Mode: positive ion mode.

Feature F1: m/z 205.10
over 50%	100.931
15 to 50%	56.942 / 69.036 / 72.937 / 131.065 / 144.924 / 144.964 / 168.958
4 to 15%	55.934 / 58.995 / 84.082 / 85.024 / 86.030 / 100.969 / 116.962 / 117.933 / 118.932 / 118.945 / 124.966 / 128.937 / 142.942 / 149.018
Reads as inorganic or metal-containing ion. The spectrum may be mixed. Retention 2.3 min.

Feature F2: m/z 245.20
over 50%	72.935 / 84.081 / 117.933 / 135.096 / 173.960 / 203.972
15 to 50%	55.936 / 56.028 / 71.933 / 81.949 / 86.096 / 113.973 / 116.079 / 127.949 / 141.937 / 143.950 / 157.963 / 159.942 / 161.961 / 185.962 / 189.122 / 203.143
Reads as inorganic or metal-containing ion. This scan alone may not settle the call. Retention 2.3 min.

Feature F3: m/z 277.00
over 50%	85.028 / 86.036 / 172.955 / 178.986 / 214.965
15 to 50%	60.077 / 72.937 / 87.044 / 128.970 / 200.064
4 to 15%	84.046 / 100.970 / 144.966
Reads as inorganic or metal-containing ion. This scan alone may not settle the call. The spectrum may be mixed. Retention 2.3 min.

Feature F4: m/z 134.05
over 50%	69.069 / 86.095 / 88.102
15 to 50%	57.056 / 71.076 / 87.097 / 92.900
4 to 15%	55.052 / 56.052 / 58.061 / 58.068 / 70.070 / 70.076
Reads as inorganic or metal-containing ion. This scan alone may not settle the call. Retention 2.3 min.

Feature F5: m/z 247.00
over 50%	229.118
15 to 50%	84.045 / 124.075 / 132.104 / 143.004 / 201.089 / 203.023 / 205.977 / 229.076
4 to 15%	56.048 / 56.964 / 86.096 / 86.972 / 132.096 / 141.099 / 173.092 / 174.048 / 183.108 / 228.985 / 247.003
Reads as inorganic or metal-containing ion. This scan alone may not settle the call. Retention 2.3 min.

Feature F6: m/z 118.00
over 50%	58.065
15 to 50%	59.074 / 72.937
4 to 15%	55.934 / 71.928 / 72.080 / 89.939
Reads as inorganic or metal-containing ion. This scan alone may not settle the call. Retention 2.3 min.

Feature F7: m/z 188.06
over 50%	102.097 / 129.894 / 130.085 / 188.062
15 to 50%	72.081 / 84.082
Reads as inorganic or metal-containing ion. This scan alone may not settle the call. Retention 2.3 min.

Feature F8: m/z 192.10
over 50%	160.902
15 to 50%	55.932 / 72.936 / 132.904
Reads as inorganic or metal-containing ion. Retention 2.3 min.

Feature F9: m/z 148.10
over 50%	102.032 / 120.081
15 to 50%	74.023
Reads as inorganic or metal-containing ion. This scan alone may not settle the call. Retention 2.3 min.

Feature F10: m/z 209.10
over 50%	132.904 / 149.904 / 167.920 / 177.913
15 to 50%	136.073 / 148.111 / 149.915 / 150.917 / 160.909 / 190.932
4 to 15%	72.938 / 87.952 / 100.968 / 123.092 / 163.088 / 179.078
Reads as inorganic or metal-containing ion. The spectrum may be mixed. Retention 2.3 min.

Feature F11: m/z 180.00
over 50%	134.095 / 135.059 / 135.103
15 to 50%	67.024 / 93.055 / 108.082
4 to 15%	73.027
Reads as inorganic or metal-containing ion. This scan alone may not settle the call. Retention 2.3 min.

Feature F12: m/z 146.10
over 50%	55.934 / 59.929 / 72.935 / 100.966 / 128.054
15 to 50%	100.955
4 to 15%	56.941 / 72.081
Reads as inorganic or metal-containing ion. Retention 2.3 min.

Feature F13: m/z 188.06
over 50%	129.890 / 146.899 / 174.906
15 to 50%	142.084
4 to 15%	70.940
Reads as inorganic or metal-containing ion. This scan alone may not settle the call. Retention 2.3 min.

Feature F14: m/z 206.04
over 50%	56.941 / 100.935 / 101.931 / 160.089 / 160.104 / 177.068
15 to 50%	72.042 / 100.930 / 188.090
Reads as inorganic or metal-containing ion. This scan alone may not settle the call. Retention 2.3 min.

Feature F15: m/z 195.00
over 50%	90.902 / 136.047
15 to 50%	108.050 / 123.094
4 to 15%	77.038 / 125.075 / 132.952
Reads as inorganic or metal-containing ion. This scan alone may not settle the call. Retention 2.3 min.

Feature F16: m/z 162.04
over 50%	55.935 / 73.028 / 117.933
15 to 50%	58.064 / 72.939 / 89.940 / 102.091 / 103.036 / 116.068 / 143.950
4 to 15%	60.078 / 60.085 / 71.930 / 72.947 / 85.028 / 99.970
Small ions: 85.028 C4H5O2+, 73.028 C3H5O2+. Retention 2.2 min.

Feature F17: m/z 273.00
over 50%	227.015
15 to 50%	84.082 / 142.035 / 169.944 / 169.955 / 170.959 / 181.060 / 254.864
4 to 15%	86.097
Reads as inorganic or metal-containing ion. This scan alone may not settle the call. Retention 2.3 min.

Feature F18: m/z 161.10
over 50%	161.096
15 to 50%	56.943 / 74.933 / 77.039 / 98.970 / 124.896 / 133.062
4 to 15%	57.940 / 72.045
Reads as inorganic or metal-containing ion. This scan alone may not settle the call. Retention 2.3 min.

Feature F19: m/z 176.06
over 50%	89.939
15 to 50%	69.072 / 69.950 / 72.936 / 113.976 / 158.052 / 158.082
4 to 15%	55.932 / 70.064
Reads as inorganic or metal-containing ion. This scan alone may not settle the call. Retention 2.3 min.

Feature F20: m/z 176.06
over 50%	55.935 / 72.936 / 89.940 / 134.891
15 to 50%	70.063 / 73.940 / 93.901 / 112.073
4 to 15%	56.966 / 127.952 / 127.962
Reads as inorganic or metal-containing ion. This scan alone may not settle the call. Retention 2.3 min.

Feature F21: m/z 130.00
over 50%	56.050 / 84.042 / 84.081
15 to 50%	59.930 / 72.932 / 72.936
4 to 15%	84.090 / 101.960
Reads as inorganic or metal-containing ion. This scan alone may not settle the call. Retention 2.3 min.

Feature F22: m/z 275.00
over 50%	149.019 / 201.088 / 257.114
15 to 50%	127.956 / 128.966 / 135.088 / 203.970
Reads as inorganic or metal-containing ion. This scan alone may not settle the call. The spectrum may be mixed. Retention 2.3 min.

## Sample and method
Sample origin: Mus musculus
Acquired on: ABI Sciex 5600 TripleTOF
Study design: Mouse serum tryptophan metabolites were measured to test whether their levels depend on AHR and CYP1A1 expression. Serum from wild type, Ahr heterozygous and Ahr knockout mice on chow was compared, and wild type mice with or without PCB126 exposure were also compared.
Material: serum
Genotype: Ahr heterozygous (Ahr+/-)
Treatment: none (chow diet)
Run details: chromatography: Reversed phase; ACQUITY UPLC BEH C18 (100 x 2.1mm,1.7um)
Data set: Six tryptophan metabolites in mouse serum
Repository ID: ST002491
